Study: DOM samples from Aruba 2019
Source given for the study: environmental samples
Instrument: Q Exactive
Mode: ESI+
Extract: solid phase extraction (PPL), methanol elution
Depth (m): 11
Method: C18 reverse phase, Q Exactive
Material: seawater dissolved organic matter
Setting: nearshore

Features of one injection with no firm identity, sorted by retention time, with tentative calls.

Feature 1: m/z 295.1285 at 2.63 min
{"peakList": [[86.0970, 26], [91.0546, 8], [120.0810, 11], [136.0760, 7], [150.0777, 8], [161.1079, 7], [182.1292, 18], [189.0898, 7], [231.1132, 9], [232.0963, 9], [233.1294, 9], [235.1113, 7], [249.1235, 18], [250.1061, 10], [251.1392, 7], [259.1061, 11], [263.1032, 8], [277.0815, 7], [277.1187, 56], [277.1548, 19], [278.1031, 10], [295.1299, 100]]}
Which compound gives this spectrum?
Likely formula C14H18N2O5 ([M+H]+, ion C14H19N2O5+). Confidence 0.78.

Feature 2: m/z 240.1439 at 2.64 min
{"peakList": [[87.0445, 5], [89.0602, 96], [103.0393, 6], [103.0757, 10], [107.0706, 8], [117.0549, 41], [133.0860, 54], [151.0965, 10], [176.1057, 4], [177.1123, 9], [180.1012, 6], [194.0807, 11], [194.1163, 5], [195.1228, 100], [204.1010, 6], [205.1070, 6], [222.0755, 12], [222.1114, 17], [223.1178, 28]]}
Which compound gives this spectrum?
The ion is C9H22NO6+. A better scan would help confirm this. Confidence 0.98.

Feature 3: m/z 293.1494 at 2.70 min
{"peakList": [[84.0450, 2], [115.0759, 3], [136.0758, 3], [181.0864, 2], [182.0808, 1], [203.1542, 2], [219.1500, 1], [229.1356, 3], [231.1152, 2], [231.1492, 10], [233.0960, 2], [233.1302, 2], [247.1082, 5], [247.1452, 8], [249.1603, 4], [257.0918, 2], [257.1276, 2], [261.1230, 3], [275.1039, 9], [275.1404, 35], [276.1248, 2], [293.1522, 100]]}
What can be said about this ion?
Candidate ion formulas, none certain: C15H21N2O4+, score 0.96. The first would be C15H20N2O4 as [M+H]+. Precursor loses H2O to 275.1404, CO2 to 249.1603, CH2O2 to 247.1452, C2H6O to 247.1082. Low-mass fragments fit 136.0758 C8H10NO+, 115.0759 C6H11O2+.

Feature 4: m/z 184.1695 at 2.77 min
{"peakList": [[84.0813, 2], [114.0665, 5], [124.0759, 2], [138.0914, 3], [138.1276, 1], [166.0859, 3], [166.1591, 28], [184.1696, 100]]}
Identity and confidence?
Likely formula C11H21NO ([M+H]+, ion C11H22NO+). Confidence 0.83.

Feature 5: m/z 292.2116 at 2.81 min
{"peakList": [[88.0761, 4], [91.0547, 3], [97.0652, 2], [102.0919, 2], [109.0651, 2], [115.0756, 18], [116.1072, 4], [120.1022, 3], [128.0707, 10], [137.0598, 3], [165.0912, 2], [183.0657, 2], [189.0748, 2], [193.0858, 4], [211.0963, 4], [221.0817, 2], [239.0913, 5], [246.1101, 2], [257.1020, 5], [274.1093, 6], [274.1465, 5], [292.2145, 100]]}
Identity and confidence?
Low-mass fragments fit 120.1022 C5H14NO2+, 116.1072 C6H14NO+, 115.0756 C6H11O2+, 102.0919 C5H12NO+, 91.0547 C7H7+, 88.0761 C4H10NO+. Commonly read as 91.0547 (benzyl or tropylium), though other structures fit.

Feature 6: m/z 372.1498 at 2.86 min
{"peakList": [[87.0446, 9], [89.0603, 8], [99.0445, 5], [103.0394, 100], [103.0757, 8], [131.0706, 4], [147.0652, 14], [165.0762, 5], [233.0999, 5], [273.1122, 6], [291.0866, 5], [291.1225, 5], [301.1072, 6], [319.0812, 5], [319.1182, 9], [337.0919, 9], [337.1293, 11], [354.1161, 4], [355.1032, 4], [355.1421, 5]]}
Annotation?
Likely formula C13H22O11 ([M+NH4]+, ion C13H26NO11+). Confidence 0.85.

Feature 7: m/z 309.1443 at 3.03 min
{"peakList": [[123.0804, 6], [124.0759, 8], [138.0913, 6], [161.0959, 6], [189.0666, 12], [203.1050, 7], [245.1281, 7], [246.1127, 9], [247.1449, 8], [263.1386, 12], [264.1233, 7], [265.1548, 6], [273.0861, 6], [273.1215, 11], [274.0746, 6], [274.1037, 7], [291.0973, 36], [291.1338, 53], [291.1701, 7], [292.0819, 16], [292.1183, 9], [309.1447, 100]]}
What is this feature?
The ion is C15H21N2O5+. A better scan would help confirm this. Confidence 0.97.

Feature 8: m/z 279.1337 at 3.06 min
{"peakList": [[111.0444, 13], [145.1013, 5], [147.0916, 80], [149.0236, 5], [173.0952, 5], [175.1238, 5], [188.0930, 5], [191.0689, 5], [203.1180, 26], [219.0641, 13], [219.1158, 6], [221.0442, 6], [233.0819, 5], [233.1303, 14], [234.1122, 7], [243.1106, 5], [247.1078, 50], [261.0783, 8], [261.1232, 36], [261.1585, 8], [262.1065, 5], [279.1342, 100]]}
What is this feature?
Likely formula C14H18N2O4 ([M+H]+, ion C14H19N2O4+). Confidence 0.78.
Structure candidates for C14H18N2O4 [M+H]+, most likely first: alpha-ribazole, Cc1cc2ncn(C3OC(CO)C(O)C3O)c2cc1C, p=0.26 | other, p=0.74

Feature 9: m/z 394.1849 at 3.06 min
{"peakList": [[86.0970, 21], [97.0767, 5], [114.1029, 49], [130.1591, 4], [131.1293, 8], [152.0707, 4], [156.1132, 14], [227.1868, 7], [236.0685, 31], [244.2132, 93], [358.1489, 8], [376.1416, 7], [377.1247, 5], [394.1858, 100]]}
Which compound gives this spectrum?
Low-mass fragments fit 156.1132 C7H14N3O+, 131.1293 C5H15N4+, 114.1029 C5H12N3+, 86.0970 C5H12N+. Commonly read as 86.0970 (leucine or isoleucine immonium), though other structures fit.

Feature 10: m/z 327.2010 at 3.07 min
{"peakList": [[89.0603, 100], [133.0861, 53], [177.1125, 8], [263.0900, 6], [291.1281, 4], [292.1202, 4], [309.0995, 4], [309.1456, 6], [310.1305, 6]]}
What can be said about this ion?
[M+H]+ of C14H30O8; a weak lead is heptaethylene glycol, OCCOCCOCCOCCOCCOCCOCCO or something close to it. Confidence 0.69.
Structure candidates for C14H30O8 [M+H]+, most likely first: heptaethylene glycol, OCCOCCOCCOCCOCCOCCOCCO, p=0.14 | other, p=0.86

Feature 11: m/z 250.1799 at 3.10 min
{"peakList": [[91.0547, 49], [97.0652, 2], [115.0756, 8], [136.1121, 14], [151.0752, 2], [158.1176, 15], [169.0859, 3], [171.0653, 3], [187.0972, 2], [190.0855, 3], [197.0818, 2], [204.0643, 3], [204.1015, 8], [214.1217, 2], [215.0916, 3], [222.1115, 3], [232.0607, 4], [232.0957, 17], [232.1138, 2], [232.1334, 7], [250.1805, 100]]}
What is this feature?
Likely formula C15H23NO2 ([M+H]+, ion C15H24NO2+). Confidence 0.84.
Structure candidates for C15H23NO2 [M+H]+, most likely first: 6-(1-phenylpropan-2-ylamino)hexanoic acid, CC(Cc1ccccc1)NCCCCCC(=O)O, p=0.10 | 6-(3-phenylpropylamino)hexanoic acid, O=C(O)CCCCCNCCCc1ccccc1, p=0.03 | other, p=0.87

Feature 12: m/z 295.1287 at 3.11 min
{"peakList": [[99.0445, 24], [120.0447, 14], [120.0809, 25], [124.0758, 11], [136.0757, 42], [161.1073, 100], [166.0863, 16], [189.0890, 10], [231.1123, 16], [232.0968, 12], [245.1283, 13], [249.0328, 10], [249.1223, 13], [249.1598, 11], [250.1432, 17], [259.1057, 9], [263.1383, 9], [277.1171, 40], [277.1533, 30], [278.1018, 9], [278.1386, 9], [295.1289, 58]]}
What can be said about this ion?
Likely formula C14H18N2O5 ([M+H]+, ion C14H19N2O5+). Confidence 0.79.

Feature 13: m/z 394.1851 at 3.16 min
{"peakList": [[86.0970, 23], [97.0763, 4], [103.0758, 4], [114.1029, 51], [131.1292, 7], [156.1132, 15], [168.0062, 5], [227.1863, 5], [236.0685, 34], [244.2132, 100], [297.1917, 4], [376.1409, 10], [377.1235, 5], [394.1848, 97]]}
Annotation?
Low-mass fragments fit 156.1132 C7H14N3O+, 131.1292 C5H15N4+, 114.1029 C5H12N3+, 86.0970 C5H12N+. Commonly read as 86.0970 (leucine or isoleucine immonium), though other structures fit.

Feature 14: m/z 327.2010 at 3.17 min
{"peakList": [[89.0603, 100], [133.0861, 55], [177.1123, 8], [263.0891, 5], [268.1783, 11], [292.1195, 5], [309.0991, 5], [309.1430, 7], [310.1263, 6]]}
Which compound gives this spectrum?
[M+H]+ of C14H30O8; a weak lead is heptaethylene glycol, OCCOCCOCCOCCOCCOCCOCCO or something close to it. Confidence 0.69.
Structure candidates for C14H30O8 [M+H]+, most likely first: heptaethylene glycol, OCCOCCOCCOCCOCCOCCOCCO, p=0.14 | other, p=0.86

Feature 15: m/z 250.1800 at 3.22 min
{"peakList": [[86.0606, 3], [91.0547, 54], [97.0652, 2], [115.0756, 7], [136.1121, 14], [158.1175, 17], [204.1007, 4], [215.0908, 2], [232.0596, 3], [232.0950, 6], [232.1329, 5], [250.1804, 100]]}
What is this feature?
Likely formula C15H24NO2 ([M]+, ion C15H24NO2+). Confidence 0.71.
Structure candidates for C15H24NO2 [M]+, most likely first: COC(=O)CCCC[N+](C)(C)Cc1ccccc1 (in silico), p=0.08 | C[N+](C)(CCCCCC(=O)O)Cc1ccccc1 (in silico), p=0.03 | benzyl-dimethyl-(3-propanoyloxypropyl)azanium, CCC(=O)OCCC[N+](C)(C)Cc1ccccc1, p=0.03 | other, p=0.86

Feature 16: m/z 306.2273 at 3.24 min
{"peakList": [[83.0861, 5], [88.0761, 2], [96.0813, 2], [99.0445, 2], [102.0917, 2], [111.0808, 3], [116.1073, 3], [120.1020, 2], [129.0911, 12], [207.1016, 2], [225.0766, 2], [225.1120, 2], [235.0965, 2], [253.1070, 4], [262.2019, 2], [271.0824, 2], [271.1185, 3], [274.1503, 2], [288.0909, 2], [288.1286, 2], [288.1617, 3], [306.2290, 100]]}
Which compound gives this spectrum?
Tentative composition C15H32NO5+. The call may need more than this one scan. Confidence 0.64.

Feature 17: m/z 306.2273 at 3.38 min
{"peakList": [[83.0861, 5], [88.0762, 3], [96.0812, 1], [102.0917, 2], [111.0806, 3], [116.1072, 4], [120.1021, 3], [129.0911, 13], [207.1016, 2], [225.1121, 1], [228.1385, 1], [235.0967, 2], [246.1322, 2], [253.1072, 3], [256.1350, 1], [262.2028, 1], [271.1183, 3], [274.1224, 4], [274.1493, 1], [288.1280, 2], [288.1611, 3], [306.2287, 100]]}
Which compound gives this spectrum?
Tentative composition C15H32NO5+. The call may need more than this one scan. Confidence 0.55.

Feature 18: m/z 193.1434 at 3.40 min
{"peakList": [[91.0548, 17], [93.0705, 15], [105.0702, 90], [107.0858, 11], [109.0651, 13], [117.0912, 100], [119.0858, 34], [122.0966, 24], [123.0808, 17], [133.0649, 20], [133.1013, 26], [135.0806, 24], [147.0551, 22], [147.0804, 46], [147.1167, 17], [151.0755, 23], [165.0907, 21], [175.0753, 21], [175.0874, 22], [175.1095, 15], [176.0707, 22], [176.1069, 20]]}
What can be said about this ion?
Likely formula C9H20O4 ([M+H]+, ion C9H21O4+).

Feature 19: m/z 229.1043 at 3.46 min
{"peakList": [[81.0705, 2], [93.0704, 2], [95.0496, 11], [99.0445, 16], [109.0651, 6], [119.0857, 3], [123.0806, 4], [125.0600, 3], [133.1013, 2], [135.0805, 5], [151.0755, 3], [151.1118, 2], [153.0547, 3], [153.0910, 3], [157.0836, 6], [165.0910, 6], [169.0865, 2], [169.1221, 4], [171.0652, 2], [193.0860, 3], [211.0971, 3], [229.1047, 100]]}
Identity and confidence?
Tentative composition C9H18NaO5+. This ion alone may not settle the call. Confidence 0.77.

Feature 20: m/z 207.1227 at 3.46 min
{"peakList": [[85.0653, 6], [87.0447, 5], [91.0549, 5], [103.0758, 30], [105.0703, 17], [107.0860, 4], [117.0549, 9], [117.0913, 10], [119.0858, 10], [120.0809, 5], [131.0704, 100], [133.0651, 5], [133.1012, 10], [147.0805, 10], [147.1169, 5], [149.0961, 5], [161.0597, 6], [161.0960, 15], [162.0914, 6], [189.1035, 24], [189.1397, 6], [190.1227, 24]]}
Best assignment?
Candidate ion formulas, none certain: C9H19O5+, score 0.69. The first would be C9H18O5 as [M+H]+. Low-mass fragments fit 131.0704 C6H11O3+, 117.0913 C6H13O2+, 117.0549 C5H9O3+, 103.0758 C5H11O2+, 85.0653 C5H9O+.

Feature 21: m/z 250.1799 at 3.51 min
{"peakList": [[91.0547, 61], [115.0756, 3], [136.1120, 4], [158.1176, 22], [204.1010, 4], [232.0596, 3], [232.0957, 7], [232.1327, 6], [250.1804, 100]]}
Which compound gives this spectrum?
The ion is C15H24NO2+. A better scan would help confirm this. Confidence 0.97.
Structure candidates for C15H24NO2 [M]+, most likely first: C[N+](C)(CCCCCC(=O)O)Cc1ccccc1 (in silico), p=0.12 | other, p=0.88

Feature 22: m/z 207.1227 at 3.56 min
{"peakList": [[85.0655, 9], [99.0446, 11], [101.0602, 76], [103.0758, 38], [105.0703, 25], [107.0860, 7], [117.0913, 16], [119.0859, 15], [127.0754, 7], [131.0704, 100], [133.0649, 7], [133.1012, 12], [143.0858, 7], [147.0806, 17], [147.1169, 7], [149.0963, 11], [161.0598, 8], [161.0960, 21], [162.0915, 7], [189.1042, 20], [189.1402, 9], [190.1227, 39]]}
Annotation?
Tentative composition C9H19O5+. Confidence 0.79.
Structure candidates for C9H18O5 [M+H]+, most likely first: 2-(2-hydroxypropoxy)propyl 2-hydroxypropanoate, CC(O)COC(C)COC(=O)C(C)O, p=0.13 | CC(O)COCC(C)OC(=O)C(C)O (in silico), p=0.05 | other, p=0.82
